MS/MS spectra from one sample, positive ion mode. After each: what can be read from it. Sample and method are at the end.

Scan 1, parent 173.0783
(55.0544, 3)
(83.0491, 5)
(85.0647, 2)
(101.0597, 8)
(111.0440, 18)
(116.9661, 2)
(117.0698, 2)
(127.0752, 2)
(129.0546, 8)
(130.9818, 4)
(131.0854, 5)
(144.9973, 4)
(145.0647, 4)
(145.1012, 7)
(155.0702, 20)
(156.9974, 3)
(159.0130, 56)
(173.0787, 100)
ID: Ion formula probably C6H14NaO4+. The call may need more than this one scan. Observed at 14.0 min.

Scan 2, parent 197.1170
(93.0700, 6) C7H9+
(95.0856, 8) C7H11+
(100.0757, 7)
(101.0791, 14)
(107.0855, 12) C8H11+
(109.0647, 5) C7H9O+
(109.1012, 8) C8H13+
(115.0948, 8)
(133.1010, 13) C10H13+
(135.1167, 33) C10H15+
(137.0960, 15) C9H13O+
(139.0752, 7) C8H11O2+
(151.1117, 13) C10H15O+
(161.0960, 18) C11H13O+
(165.0546, 26)
(179.1066, 82) C11H15O2+
(183.1017, 7) C10H15O3+
(197.1171, 100) precursor
ID: [M+H]+ of C11H16O3, probably Loliolide, CC1(C)CC(O)CC2(C)OC(=O)C=C12. Class: Benzofurans. Estimated probability 0.70. Observed at 14.0 min.
Candidates for C11H16O3 [M+H]+, with the chance of each: Loliolide, CC1(C)CC(O)CC2(C)OC(=O)C=C12 70% | other 30%

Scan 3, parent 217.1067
(83.0490, 6) C5H7O+
(85.0649, 5) C5H9O+
(89.0597, 12) C4H9O2+
(101.0597, 6) C5H9O2+
(111.0440, 33) C6H7O2+
(129.0545, 12) C6H9O3+
(155.0701, 83) C8H11O3+
(157.1011, 7)
(171.1168, 11)
(173.0808, 57) C8H13O4+
(175.0752, 4)
(175.1116, 5)
(189.0914, 4)
(189.1274, 7)
(199.0753, 6)
(199.0964, 9) C10H15O4+
(199.1118, 6)
(217.1060, 100) precursor
ID: Tentatively Lactone G (AA-DEG), O=C1CCCCC(=O)OCCOCCO1 or a related isomer (C10H16O5, [M+H]+). Estimated probability 0.60. Observed at 14.0 min.
Candidates for C10H16O5 [M+H]+, with the chance of each: Lactone G (AA-DEG), O=C1CCCCC(=O)OCCOCCO1 46% | other 54%

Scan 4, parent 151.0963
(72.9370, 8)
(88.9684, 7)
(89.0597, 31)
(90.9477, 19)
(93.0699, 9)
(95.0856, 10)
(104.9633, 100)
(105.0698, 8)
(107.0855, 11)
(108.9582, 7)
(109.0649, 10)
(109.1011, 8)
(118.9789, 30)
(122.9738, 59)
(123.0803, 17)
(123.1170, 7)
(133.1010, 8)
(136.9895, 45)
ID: Ion C6H15O4+, likely [M+H]+ of C6H14O4; structure open. Some main peaks are unassigned, so the spectrum may be mixed. Observed at 14.0 min.

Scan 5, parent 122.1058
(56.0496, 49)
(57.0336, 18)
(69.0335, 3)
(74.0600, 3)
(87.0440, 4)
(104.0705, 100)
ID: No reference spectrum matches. Formula: undetermined. Observed at 14.0 min.

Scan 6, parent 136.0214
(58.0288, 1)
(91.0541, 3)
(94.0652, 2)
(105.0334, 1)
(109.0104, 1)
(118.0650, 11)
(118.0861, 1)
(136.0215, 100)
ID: Ion formula probably C7H6NS+. The call may need more than this one scan. Observed at 14.0 min.

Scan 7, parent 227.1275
(89.0597, 35) C4H9O2+
(93.0700, 20) C7H9+
(95.0490, 8) C6H7O+
(96.0807, 10)
(114.0912, 11)
(121.0648, 100) C8H9O+
(125.0959, 8) C8H13O+
(149.0960, 9) C10H13O+
(165.0909, 20) C10H13O2+
(167.0338, 39)
(181.1223, 10) C11H17O2+
(185.0443, 34)
(185.0958, 9)
(199.1122, 13)
(209.0956, 8)
(209.1169, 9) C12H17O3+
(209.1649, 29)
(227.1271, 18) precursor
ID: Tentatively 2-[2-(2-phenoxyethoxy)ethoxy]ethanol, OCCOCCOCCOc1ccccc1 (C12H18O4, [M+H]+). Estimated probability 0.54. Observed at 14.0 min.
Candidates for C12H18O4 [M+H]+, with the chance of each: 2-[2-(2-phenoxyethoxy)ethoxy]ethanol, OCCOCCOCCOc1ccccc1 54% | 2-[1-(2-phenoxyethoxy)ethoxy]ethanol, CC(OCCO)OCCOc1ccccc1 5% | other 41%

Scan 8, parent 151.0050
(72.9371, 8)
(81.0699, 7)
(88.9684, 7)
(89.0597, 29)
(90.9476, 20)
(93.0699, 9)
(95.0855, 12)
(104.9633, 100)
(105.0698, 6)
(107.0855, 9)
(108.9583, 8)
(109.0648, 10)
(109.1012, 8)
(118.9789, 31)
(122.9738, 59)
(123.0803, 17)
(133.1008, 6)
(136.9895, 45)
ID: Likely inorganic or metal-containing ion. Estimated probability 0.80. Observed at 14.1 min.

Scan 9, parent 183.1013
(81.0698, 16) C6H9+
(89.0598, 21) C4H9O2+
(93.0699, 30) C7H9+
(95.0492, 23) C6H7O+
(95.0855, 28) C7H11+
(98.9841, 96)
(99.0441, 20) C5H7O2+
(109.1011, 25) C8H13+
(121.0647, 100) C8H9O+
(123.0803, 55) C8H11O+
(127.0154, 90)
(137.0959, 57) C9H13O+
(147.0803, 14) C10H11O+
(155.0467, 40)
(155.0854, 16)
(165.0543, 16)
(165.0910, 63) C10H13O2+
(183.1017, 100) precursor
ID: Ion C10H15O3+, likely [M+H]+ of C10H14O3; structure open. Estimated probability 0.80. Observed at 14.1 min.

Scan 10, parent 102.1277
(56.0496, 1)
(57.0701, 1) C4H9+
(58.0653, 7) C3H8N+
(60.0445, 1)
(60.0809, 1) C3H10N+
(72.0807, 2) C4H10N+
(74.0600, 3)
(74.0964, 13) C4H12N+
(85.0284, 1)
(102.1277, 100) precursor
ID: [M+H]+ of C6H15N, probably Triethylamine, CCN(CC)CC. Estimated probability 0.76. Observed at 14.1 min.
Candidates for C6H15N [M+H]+, with the chance of each: Triethylamine, CCN(CC)CC 76% | other 24%

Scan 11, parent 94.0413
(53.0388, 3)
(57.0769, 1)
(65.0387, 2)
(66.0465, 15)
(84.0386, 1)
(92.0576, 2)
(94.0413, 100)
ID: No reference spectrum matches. Formula: undetermined. Neutral losses: CO to 66.0465. Fragments with one fitting formula: 65.0387 C5H5+, 53.0388 C4H5+. Observed at 14.1 min.

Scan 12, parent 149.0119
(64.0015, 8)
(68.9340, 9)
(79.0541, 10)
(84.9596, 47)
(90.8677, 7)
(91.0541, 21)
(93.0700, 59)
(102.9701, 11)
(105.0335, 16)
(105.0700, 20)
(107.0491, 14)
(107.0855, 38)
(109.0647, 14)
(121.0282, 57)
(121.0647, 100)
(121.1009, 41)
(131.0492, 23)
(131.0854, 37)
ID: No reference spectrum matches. Formula: undetermined. Neutral losses: C2H6O to 102.9701. Observed at 14.1 min.

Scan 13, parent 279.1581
(58.0652, 36)
(138.0548, 31)
(149.0232, 31) C8H5O3+
(173.0959, 23) C12H13O+
(177.0906, 19) C11H13O2+
(191.1063, 20) C12H15O2+
(201.1273, 18) C14H17O+
(205.1221, 20) C13H17O2+
(215.1064, 27) C14H15O2+
(219.1014, 28) C13H15O3+
(219.1377, 100) C14H19O2+
(233.1169, 41) C14H17O3+
(233.1534, 27) C15H21O2+
(243.1377, 18) C16H19O2+
(261.1107, 32)
(261.1479, 52) C16H21O3+
(265.0452, 75)
(279.1577, 84) precursor
ID: Ion C16H23O4+, likely [M+H]+ of C16H22O4; structure open. Estimated probability 0.84. Observed at 14.1 min.

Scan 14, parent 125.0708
(55.0544, 1) C4H7+
(67.0542, 1) C5H7+
(69.0335, 2) C4H5O+
(69.0699, 1) C5H9+
(79.0542, 2)
(81.0698, 2)
(83.0490, 2) C5H7O+
(95.0604, 4) C5H7N2+
(96.0682, 8)
(97.0649, 3)
(97.0762, 1) C5H9N2+
(98.9568, 1)
(107.0488, 1)
(107.0855, 3)
(111.0202, 2)
(111.0239, 1)
(125.0709, 100) precursor
ID: Ion C6H9N2O+, likely [M+H]+ of C6H8N2O; structure open. Estimated probability 0.85. Observed at 14.1 min.
Candidates for C6H8N2O [M+H]+, with the chance of each: Cn1cnc(CC=O)c1 23% | 2-(3-methylimidazol-4-yl)acetaldehyde, Cn1cncc1CC=O 7% | other 70%

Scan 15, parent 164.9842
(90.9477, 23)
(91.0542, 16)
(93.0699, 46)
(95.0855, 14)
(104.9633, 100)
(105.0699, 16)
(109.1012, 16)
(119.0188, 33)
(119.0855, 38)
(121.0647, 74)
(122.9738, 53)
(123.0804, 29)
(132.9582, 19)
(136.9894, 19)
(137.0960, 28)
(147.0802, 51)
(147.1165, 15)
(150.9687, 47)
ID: Reads as iron adduct ion (FeC3H9O4+). Estimated probability 0.97. Observed at 14.2 min.

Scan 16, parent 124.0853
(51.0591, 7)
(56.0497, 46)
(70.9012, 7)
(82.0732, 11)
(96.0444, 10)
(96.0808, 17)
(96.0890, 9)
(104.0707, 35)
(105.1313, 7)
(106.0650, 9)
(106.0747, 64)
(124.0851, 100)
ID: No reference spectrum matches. Formula: undetermined. Neutral losses: H2O to 106.0747. Fragments with one fitting formula: 96.0808 C6H10N+, 56.0497 C3H6N+. Observed at 14.2 min.

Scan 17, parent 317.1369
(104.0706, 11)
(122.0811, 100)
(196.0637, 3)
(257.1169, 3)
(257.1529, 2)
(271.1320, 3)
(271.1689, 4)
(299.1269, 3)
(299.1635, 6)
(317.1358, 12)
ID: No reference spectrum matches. Candidate ion formulas, none certain: C12H22N4O4P+ 0.43. Fragments with one fitting formula: 122.0811 C4H12NO3+, 104.0706 C4H10NO2+. Observed at 14.2 min.

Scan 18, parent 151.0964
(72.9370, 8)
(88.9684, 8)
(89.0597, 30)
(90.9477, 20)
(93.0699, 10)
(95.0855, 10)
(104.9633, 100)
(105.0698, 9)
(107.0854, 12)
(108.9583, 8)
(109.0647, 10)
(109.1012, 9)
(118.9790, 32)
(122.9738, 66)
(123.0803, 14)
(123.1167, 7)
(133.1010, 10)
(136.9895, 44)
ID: Ion C6H15O4+, likely [M+H]+ of C6H14O4; structure open. Some main peaks are unassigned, so the spectrum may be mixed. Observed at 14.2 min.

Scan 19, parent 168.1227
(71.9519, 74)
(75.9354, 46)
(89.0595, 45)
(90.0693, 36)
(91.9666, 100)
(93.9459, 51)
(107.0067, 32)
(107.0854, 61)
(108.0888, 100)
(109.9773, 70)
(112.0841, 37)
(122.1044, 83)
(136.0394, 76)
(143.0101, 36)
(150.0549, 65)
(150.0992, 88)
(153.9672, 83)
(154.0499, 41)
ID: Ion formula probably C6H18NO4+. Another ion of the same compound would help confirm this. Observed at 14.2 min.

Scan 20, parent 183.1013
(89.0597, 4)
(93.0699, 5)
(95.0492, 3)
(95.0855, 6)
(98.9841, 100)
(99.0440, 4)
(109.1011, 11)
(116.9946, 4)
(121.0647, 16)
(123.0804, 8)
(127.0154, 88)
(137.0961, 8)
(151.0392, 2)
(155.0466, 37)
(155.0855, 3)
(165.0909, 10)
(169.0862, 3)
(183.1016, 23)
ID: Ion C10H15O3+, likely [M+H]+ of C10H14O3; structure open. Some main peaks are unassigned, so the spectrum may be mixed. Observed at 14.3 min.

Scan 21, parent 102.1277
(56.0496, 1)
(57.0700, 1) C4H9+
(58.0653, 7) C3H8N+
(60.0444, 1)
(72.0807, 2) C4H10N+
(74.0600, 4)
(74.0964, 12) C4H12N+
(85.0284, 1)
(102.1277, 100) precursor
ID: [M+H]+ of C6H15N, probably Triethylamine, CCN(CC)CC. Class: Organonitrogen compounds. Estimated probability 0.76. Observed at 14.3 min.
Candidates for C6H15N [M+H]+, with the chance of each: Triethylamine, CCN(CC)CC 76% | other 24%

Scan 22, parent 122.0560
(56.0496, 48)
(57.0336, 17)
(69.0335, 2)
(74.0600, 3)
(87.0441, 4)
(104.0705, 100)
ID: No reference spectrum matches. Formula: undetermined. Fragments with one fitting formula: 57.0336 C3H5O+, 56.0496 C3H6N+. Observed at 14.3 min.

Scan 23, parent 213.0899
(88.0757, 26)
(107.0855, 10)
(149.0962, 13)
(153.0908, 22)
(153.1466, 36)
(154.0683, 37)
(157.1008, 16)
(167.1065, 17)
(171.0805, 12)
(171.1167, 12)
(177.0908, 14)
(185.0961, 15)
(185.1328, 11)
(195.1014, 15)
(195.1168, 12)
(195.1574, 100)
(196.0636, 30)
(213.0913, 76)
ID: Ion formula probably C14H13O2+. The call may need more than this one scan. Observed at 14.3 min.

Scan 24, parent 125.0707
(55.0181, 1) C3H3O+
(55.0543, 1) C4H7+
(67.0542, 1) C5H7+
(69.0336, 4) C4H5O+
(79.0543, 3)
(80.0495, 1) C5H6N+
(81.0698, 2)
(83.0491, 3) C5H7O+
(83.0605, 1) C4H7N2+
(95.0602, 4) C5H7N2+
(96.0682, 8)
(97.0647, 4)
(97.0762, 1) C5H9N2+
(107.0491, 1)
(107.0855, 4)
(111.0201, 1)
(111.0438, 1)
(125.0709, 100) precursor
ID: Ion C6H9N2O+, likely [M+H]+ of C6H8N2O; structure open. Estimated probability 0.84. Observed at 14.3 min.
Candidates for C6H8N2O [M+H]+, with the chance of each: Cn1cnc(CC=O)c1 23% | 2-(3-methylimidazol-4-yl)acetaldehyde, Cn1cncc1CC=O 7% | other 70%

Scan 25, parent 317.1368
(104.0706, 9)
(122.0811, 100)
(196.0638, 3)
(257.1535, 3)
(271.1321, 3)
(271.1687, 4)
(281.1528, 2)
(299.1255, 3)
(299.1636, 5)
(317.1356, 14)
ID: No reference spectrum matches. Candidate ion formulas, none certain: C12H22N4O4P+ 0.52. If right, neutral C12H21N4O4P, [M+H]+. Fragments with one fitting formula: 122.0811 C4H12NO3+, 104.0706 C4H10NO2+. Observed at 14.4 min.

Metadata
MS platform: Q Exactive HF
Preparation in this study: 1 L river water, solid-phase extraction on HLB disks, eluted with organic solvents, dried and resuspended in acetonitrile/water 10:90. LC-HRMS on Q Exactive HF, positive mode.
Method: LC-HRMS Q Exactive HF, positive mode
Extract: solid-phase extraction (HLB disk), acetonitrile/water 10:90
Material: river surface water
Setting: river, Luxembourg monitoring
Title: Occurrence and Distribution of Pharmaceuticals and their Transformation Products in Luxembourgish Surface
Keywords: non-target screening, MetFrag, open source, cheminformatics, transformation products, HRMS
